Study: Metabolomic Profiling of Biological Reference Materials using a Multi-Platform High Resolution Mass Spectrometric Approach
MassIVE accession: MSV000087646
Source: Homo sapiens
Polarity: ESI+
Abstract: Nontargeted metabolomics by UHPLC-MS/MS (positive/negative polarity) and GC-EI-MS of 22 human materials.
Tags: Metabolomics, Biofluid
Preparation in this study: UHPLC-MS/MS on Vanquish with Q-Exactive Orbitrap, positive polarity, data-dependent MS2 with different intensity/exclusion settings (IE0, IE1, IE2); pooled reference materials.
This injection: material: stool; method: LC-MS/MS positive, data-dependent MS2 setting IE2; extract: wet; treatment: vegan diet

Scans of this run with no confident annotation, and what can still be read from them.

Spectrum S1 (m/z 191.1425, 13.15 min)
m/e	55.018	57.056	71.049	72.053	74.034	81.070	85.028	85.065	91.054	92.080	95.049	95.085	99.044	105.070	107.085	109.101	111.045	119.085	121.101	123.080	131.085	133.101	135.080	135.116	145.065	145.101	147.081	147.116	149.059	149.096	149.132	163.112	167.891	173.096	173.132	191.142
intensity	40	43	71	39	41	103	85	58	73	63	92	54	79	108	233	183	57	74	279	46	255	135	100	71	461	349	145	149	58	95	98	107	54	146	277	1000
ion	C3H3O+	-	C4H7O+	-	-	C6H9+	-	C5H9O+	C7H7+	-	C6H7O+	C7H11+	-	C8H9+	C8H11+	C8H13+	-	C9H11+	C9H13+	C8H11O+	C10H11+	C10H13+	C9H11O+	C10H15+	-	C11H13+	C10H11O+	C11H15+	-	C10H13O+	C11H17+	C11H15O+	-	-	C13H17+	C13H19O+ precursor
Identity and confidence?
The ion is C13H19O+.

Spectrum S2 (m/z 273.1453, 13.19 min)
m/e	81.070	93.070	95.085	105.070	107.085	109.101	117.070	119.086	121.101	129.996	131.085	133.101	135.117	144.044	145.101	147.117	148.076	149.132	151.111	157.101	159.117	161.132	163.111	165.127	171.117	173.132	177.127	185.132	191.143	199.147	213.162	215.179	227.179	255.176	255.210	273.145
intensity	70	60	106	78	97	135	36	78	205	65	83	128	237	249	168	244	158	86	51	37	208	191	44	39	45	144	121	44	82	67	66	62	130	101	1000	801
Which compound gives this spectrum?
Fragments with one fitting formula: 173.132 C13H17+, 161.132 C12H17+, 159.117 C12H15+, 149.132 C11H17+, 147.117 C11H15+, 145.101 C11H13+, 135.117 C10H15+, 133.101 C10H13+, 131.085 C10H11+, 121.101 C9H13+, 119.086 C9H11+, 109.101 C8H13+, 107.085 C8H11+, 105.070 C8H9+, 95.085 C7H11+, 93.070 C7H9+, 81.070 C6H9+. No confident formula. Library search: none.

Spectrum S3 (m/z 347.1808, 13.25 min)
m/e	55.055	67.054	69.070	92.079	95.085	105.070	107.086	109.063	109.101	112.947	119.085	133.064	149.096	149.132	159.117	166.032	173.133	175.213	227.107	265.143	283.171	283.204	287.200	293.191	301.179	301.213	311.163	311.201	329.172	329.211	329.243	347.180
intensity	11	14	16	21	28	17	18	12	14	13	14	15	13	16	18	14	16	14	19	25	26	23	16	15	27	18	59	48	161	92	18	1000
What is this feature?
Fragments with one fitting formula: 173.133 C13H17+, 159.117 C12H15+, 149.132 C11H17+, 149.096 C10H13O+, 109.101 C8H13+, 107.086 C8H11+, 105.070 C8H9+, 95.085 C7H11+, 69.070 C5H9+, 67.054 C5H7+, 55.055 C4H7+. No confident formula. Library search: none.

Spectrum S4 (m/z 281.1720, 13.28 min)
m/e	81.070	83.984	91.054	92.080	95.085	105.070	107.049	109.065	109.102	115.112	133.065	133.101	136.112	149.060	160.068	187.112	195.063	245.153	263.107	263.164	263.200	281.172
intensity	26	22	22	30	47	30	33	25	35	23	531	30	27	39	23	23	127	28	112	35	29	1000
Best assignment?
Fragments with one fitting formula: 136.112 C9H14N+, 109.102 C8H13+, 95.085 C7H11+. Tentative formulas, best first: C14H26NaO4+, score 0.10. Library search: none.

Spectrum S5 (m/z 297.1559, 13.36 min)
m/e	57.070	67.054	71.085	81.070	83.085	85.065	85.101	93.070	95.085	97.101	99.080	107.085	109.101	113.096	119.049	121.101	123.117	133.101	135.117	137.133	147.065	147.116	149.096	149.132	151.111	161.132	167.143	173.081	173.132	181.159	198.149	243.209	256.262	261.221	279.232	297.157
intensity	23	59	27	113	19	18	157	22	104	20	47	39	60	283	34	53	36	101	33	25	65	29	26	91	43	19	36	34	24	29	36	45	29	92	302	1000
ion	C4H9+	C5H7+	C5H11+	C6H9+	C6H11+	C5H9O+	C6H13+	C7H9+	C7H11+	C7H13+	C6H11O+	C8H11+	C8H13+	C7H13O+	C8H7O+	C9H13+	C9H15+	C10H13+	C10H15+	C10H17+	-	C11H15+	C10H13O+	C11H17+	C10H15O+	C12H17+	C11H19O+	C9H12NNaO+•	C13H17+	C12H21O+	C11H20NO2+	-	-	-	-	C16H22N2NaO2+ precursor
What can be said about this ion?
The ion is C16H22N2NaO2+. This ion alone may not settle the call.

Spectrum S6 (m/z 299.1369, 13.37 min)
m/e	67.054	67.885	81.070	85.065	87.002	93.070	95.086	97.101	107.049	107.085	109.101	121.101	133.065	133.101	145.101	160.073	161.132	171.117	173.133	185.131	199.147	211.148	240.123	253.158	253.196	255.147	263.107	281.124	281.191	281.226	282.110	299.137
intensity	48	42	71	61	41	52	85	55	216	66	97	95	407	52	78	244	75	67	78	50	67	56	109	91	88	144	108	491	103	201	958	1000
ion	C5H7+	-	C6H9+	C5H9O+	-	C7H9+	C7H11+	C7H13+	C7H7O+	C8H11+	C8H13+	C9H13+	C9H9O+	C10H13+	C11H13+	C8H11NNaO+	C12H17+	C13H15+	C13H17+	C14H17+	-	-	C13H17N2NaO+•	-	-	C14H20N2NaO+	-	-	-	-	C15H17NNaO3+	C15H20N2NaO3+ precursor
What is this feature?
Best ion formula, uncertain: C15H20N2NaO3+.

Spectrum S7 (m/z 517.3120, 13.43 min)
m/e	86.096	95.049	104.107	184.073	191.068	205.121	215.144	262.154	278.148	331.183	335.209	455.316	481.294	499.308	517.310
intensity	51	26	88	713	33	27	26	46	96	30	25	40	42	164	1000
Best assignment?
Fragments with one fitting formula: 104.107 C5H14NO+, 86.096 C5H12N+. No confident formula. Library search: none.

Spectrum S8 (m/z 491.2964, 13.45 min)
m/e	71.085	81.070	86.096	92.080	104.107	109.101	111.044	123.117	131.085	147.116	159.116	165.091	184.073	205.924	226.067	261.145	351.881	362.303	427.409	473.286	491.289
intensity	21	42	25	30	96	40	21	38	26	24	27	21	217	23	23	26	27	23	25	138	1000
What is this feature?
Neutral losses: H2O to 473.286. Fragments with one fitting formula: 159.116 C12H15+, 147.116 C11H15+, 131.085 C10H11+, 123.117 C9H15+, 111.044 C6H7O2+, 109.101 C8H13+, 104.107 C5H14NO+, 86.096 C5H12N+, 81.070 C6H9+, 71.085 C5H11+. No confident formula. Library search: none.

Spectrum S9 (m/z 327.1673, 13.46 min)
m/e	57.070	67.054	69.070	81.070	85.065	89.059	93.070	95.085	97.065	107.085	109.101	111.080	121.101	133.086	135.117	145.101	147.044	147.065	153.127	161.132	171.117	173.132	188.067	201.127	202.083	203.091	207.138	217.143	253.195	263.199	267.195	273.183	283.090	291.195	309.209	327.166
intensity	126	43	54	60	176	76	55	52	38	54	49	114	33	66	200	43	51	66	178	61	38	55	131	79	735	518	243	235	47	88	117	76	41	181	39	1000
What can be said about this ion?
Fragments with one fitting formula: 173.132 C13H17+, 171.117 C13H15+, 161.132 C12H17+, 153.127 C10H17O+, 145.101 C11H13+, 135.117 C10H15+, 133.086 C6H13O3+, 111.080 C7H11O+, 109.101 C8H13+, 107.085 C8H11+, 97.065 C6H9O+, 95.085 C7H11+, 93.070 C7H9+, 89.059 C4H9O2+, 85.065 C5H9O+, 81.070 C6H9+, 69.070 C5H9+, 67.054 C5H7+, 57.070 C4H9+. No confident formula. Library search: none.

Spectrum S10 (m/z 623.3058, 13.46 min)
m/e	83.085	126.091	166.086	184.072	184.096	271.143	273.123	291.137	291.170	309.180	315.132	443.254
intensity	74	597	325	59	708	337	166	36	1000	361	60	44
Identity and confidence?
Fragments with one fitting formula: 126.091 C7H12NO+, 83.085 C6H11+. Tentative formulas, best first: C33H43N4O8+, score 0.08. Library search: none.

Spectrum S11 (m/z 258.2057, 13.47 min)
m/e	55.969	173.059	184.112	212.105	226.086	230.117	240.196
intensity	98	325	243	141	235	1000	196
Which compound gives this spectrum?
Best ion formula, uncertain: C14H28NO3+.

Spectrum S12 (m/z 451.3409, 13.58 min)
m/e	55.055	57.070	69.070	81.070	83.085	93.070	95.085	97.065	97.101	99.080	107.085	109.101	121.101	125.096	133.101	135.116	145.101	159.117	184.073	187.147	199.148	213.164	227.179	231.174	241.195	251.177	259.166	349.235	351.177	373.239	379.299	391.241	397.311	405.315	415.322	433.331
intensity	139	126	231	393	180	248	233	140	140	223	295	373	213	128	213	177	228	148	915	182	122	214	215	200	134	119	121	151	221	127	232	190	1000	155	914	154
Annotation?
Neutral losses: H2O to 433.331, 3 H2O to 397.311. Fragments with one fitting formula: 159.117 C12H15+, 145.101 C11H13+, 135.116 C10H15+, 133.101 C10H13+, 125.096 C8H13O+, 121.101 C9H13+, 109.101 C8H13+, 107.085 C8H11+, 99.080 C6H11O+, 97.101 C7H13+, 97.065 C6H9O+, 95.085 C7H11+, 93.070 C7H9+, 83.085 C6H11+, 81.070 C6H9+, 69.070 C5H9+, 57.070 C4H9+, 55.055 C4H7+. No confident formula. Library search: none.

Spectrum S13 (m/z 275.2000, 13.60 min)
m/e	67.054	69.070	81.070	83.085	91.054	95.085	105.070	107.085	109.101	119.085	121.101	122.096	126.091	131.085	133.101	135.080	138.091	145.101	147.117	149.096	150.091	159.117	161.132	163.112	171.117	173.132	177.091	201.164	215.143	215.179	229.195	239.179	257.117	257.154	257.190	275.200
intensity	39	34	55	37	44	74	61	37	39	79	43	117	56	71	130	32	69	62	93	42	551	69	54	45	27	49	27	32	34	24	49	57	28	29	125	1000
ion	C5H7+	C5H9+	C6H9+	C6H11+	C7H7+	C7H11+	C8H9+	C8H11+	C8H13+	C9H11+	C9H13+	-	-	C10H11+	C10H13+	C9H11O+	-	C11H13+	C11H15+	C10H13O+	-	C12H15+	C12H17+	C11H15O+	C13H15+	C13H17+	C11H13O2+	C15H21+	C15H19O+	C16H23+	C17H25+	C18H23+	-	-	C18H25O+	C18H27O2+ precursor
Identity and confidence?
The ion is C18H27O2+.

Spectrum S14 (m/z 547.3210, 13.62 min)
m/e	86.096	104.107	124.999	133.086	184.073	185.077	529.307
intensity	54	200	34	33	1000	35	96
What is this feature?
Fragments with one fitting formula: 104.107 C5H14NO+, 86.096 C5H12N+. No confident formula. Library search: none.

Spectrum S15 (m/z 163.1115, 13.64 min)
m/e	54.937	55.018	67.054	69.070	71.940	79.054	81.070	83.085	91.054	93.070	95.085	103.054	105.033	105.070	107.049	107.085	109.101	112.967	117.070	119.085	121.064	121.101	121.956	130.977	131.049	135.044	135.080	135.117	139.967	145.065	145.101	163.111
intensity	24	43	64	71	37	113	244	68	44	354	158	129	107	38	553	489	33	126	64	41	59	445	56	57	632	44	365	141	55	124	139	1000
ion	-	C3H3O+	C5H7+	C5H9+	-	C6H7+	C6H9+	C6H11+	C7H7+	C7H9+	C7H11+	C8H7+	C7H5O+	C8H9+	C7H7O+	C8H11+	C8H13+	-	C9H9+	C9H11+	C8H9O+	C9H13+	-	-	-	-	C9H11O+	C10H15+	-	-	C11H13+	C11H15O+ precursor
What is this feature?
The ion is C11H15O+.

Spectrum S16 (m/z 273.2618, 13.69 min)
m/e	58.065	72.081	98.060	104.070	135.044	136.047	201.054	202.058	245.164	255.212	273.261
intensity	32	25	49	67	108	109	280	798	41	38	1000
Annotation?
No confident formula. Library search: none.
